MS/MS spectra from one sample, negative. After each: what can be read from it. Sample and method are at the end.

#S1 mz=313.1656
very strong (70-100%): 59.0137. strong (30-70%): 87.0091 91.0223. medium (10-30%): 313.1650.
Ion formula probably C16H25O6-. This scan alone may not settle the call. Estimated probability 0.81. The spectrum may be mixed. Observed at 4.1 min. Energy setting: 30.
Peak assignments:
59.0137 = C2H3O2-
87.0091 = C3H3O3-
313.1650 = C16H25O6- precursor

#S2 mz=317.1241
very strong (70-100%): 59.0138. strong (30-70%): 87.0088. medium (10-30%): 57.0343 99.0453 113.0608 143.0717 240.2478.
Ion formula C14H21O8-; adduct and structure open. This scan alone may not settle the call. Estimated probability 0.96. The spectrum may be mixed. Observed at 4.1 min. Energy setting: 30.
Peak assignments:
57.0343 = C3H5O-
59.0138 = C2H3O2-
87.0088 = C3H3O3-
99.0453 = C5H7O2-
113.0608 = C6H9O2-
143.0717 = C7H11O3-

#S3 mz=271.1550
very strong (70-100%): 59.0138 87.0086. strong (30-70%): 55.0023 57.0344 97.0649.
Ion formula probably C14H23O5-. Estimated probability 0.57. The spectrum may be mixed. Observed at 4.1 min. Energy setting: 30.
Peak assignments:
57.0344 = C3H5O-
59.0138 = C2H3O2-
87.0086 = C3H3O3-
97.0649 = C6H9O-

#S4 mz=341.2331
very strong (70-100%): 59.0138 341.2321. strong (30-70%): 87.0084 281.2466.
Ion formula probably C19H33O5-. Estimated probability 0.69. The spectrum may be mixed. Observed at 4.1 min. Energy setting: 30.
Peak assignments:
59.0138 = C2H3O2-
87.0084 = C3H3O3-
341.2321 = C19H33O5- precursor

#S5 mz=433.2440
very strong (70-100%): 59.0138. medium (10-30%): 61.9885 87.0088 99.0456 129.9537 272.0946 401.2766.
Ion formula probably C21H37O9-. Estimated probability 0.62. The spectrum may be mixed. Observed at 4.1 min. Energy setting: 30.
Peak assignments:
59.0138 = C2H3O2-
87.0088 = C3H3O3-
99.0456 = C5H7O2-

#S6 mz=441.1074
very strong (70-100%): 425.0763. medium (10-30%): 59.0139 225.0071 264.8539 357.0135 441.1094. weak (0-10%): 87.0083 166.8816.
Formula candidates: C16H25O12S- (69% of fragment height). The spectrum may be mixed. Observed at 4.1 min. Energy setting: 30.

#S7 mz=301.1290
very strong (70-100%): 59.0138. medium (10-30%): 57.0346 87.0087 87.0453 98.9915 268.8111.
Ion formula probably C14H21O7-. Estimated probability 0.60. The spectrum may be mixed. Observed at 4.1 min. Energy setting: 30.
Peak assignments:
57.0346 = C3H5O-
59.0138 = C2H3O2-
87.0087 = C3H3O3-
87.0453 = C4H7O2-

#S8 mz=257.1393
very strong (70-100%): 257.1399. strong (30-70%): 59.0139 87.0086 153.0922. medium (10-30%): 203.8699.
Ion formula probably C13H21O5-. Estimated probability 0.64. The spectrum may be mixed. Observed at 4.1 min. Energy setting: 30.
Peak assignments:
59.0139 = C2H3O2-
87.0086 = C3H3O3-
153.0922 = C9H13O2-
257.1399 = C13H21O5- precursor

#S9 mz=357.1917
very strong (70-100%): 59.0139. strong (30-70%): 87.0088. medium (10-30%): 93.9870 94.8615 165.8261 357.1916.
Ion formula probably C18H29O7-. Estimated probability 0.69. The spectrum may be mixed. Observed at 4.1 min. Energy setting: 30.
Peak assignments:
59.0139 = C2H3O2-
87.0088 = C3H3O3-
357.1916 = C18H29O7- precursor

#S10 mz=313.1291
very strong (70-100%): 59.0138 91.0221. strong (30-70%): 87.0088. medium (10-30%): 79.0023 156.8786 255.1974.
Ion formula C15H21O7-; adduct and structure open. Another ion of the same compound would help confirm this. The spectrum may be mixed. Observed at 4.1 min. Energy setting: 30.

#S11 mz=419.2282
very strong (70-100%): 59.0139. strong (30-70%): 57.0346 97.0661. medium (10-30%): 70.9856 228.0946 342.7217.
Ion formula probably C20H35O9-. Estimated probability 0.81. The spectrum may be mixed. Observed at 4.1 min. Energy setting: 30.
Peak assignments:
57.0346 = C3H5O-
59.0139 = C2H3O2-
97.0661 = C6H9O-
228.0946 = C18H12-•

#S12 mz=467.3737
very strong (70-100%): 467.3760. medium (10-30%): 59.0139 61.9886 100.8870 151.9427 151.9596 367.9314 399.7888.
Ion formula probably C28H51O5-. This scan alone may not settle the call. The spectrum may be mixed. Observed at 4.1 min. Energy setting: 30.

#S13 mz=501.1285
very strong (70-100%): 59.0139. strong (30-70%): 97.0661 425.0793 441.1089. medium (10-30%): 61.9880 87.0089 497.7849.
Neutral losses: C2H4O2 to 441.1089. Formula candidates: C19H25N4O10S- (89% of fragment height). The spectrum may be mixed. Observed at 4.1 min. Energy setting: 30.

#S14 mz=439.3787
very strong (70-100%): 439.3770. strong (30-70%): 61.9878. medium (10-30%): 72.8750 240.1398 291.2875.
Ion formula probably C27H51O4-. This scan alone may not settle the call. The spectrum may be mixed. Observed at 4.1 min. Energy setting: 30.

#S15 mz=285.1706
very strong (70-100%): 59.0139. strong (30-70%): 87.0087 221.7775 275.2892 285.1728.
Ion formula probably C15H25O5-. Estimated probability 0.85. The spectrum may be mixed. Observed at 4.1 min. Energy setting: 30.
Peak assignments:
59.0139 = C2H3O2-
87.0087 = C3H3O3-
285.1728 = C15H25O5- precursor

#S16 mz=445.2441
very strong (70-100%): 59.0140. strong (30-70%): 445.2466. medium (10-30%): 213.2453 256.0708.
Ion formula probably C22H37O9-. This scan alone may not settle the call. Estimated probability 0.83. The spectrum may be mixed. Observed at 4.1 min. Energy setting: 30.
Peak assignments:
59.0140 = C2H3O2-
445.2466 = C22H37O9- precursor

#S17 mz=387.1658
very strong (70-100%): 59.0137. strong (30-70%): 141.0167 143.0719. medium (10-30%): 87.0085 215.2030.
Ion formula probably C18H27O9-. Estimated probability 0.57. The spectrum may be mixed. Observed at 4.1 min. Energy setting: 30.
Peak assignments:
59.0137 = C2H3O2-
87.0085 = C3H3O3-
143.0719 = C7H11O3-

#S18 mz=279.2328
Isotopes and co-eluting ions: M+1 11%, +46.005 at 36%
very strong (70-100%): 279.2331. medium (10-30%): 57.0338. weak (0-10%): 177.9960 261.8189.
Ion formula probably C18H31O2-. Observed at 4.1 min. Energy setting: 30.

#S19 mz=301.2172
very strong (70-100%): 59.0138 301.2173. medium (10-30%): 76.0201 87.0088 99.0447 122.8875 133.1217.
Ion formula probably C20H29O2-. This scan alone may not settle the call. Estimated probability 0.83. The spectrum may be mixed. Observed at 4.1 min. Energy setting: 30.
Peak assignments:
59.0138 = C2H3O2-
99.0447 = C5H7O2-
301.2173 = C20H29O2- precursor

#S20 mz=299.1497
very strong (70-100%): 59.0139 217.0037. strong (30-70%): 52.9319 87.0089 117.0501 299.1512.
Ion formula probably C15H23O6-. This scan alone may not settle the call. The spectrum may be mixed. Observed at 4.1 min. Energy setting: 30.

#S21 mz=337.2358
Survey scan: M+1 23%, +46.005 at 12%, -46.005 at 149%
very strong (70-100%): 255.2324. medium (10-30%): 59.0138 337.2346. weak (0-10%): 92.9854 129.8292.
Ion formula probably C18H34NaO4-. Another ion of the same compound would help confirm this. Estimated probability 0.81. Observed at 4.1 min. Energy setting: 30.
Peak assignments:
59.0138 = C2H3O2-
255.2324 = C16H31O2- loss of C2H3NaO2
337.2346 = C18H34NaO4- precursor

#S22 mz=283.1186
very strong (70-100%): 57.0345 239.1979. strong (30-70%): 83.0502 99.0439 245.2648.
Ion formula C14H19O6-; adduct and structure open. This scan alone may not settle the call. The spectrum may be mixed. Observed at 4.1 min. Energy setting: 30.

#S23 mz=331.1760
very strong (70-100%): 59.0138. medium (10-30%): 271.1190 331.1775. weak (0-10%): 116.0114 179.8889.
Ion formula probably C16H27O7-. Estimated probability 0.69. The spectrum may be mixed. Observed at 4.1 min. Energy setting: 30.
Peak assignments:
59.0138 = C2H3O2-
271.1190 = C13H19O6- loss of C3H8O
331.1775 = C16H27O7- precursor

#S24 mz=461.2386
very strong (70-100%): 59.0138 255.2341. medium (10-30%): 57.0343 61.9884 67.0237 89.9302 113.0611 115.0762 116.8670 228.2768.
Ion formula C22H37O10-; adduct and structure open. This scan alone may not settle the call. Estimated probability 0.93. The spectrum may be mixed. Observed at 4.1 min. Energy setting: 30.
Peak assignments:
57.0343 = C3H5O-
59.0138 = C2H3O2-
113.0611 = C6H9O2-
115.0762 = C6H11O2-

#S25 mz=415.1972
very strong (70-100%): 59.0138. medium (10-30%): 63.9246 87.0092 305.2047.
Ion formula C20H31O9-; adduct and structure open. This scan alone may not settle the call. Estimated probability 0.94. The spectrum may be mixed. Observed at 4.1 min. Energy setting: 30.
Peak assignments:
59.0138 = C2H3O2-
87.0092 = C3H3O3-

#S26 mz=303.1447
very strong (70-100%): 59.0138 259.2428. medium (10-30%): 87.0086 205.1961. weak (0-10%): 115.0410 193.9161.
Ion formula probably C14H23O7-. This scan alone may not settle the call. The spectrum may be mixed. Observed at 4.1 min. Energy setting: 30.

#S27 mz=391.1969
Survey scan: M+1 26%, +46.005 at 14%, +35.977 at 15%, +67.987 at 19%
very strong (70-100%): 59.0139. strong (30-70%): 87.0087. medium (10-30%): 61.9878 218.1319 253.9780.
Ion formula probably C18H31O9-. Estimated probability 0.85. Observed at 4.1 min. Energy setting: 30.
Peak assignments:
59.0139 = C2H3O2-
87.0087 = C3H3O3-

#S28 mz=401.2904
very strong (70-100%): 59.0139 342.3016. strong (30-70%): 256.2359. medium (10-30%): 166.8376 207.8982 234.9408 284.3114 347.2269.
Ion formula probably C22H41O6-. Much of the strong signal is not assigned to this ion. The spectrum may be mixed. Observed at 4.1 min. Energy setting: 30.

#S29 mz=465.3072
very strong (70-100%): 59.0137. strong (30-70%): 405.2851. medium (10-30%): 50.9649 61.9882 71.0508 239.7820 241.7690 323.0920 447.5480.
Formula candidates: C23H45O9- (34% of fragment height). The spectrum may be mixed. Observed at 4.1 min. Energy setting: 30.

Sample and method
Organism: Caenorhabditis elegans
Mass spectrometer: Thermo Orbitrap ID-X Tribrid
This injection: genotype: osm-8(dr170) mutant; medium: NGM plates with OP50, 51 mM NaCl; time: day 1 adult; material: whole worms (day 1 adults); method: negative mode lipidomics, C18; chromatography: Reversed phase; Thermo Accucore Vanquish C18+ UHPLC (100 x 2.1mm, 1.5um)
Dataset: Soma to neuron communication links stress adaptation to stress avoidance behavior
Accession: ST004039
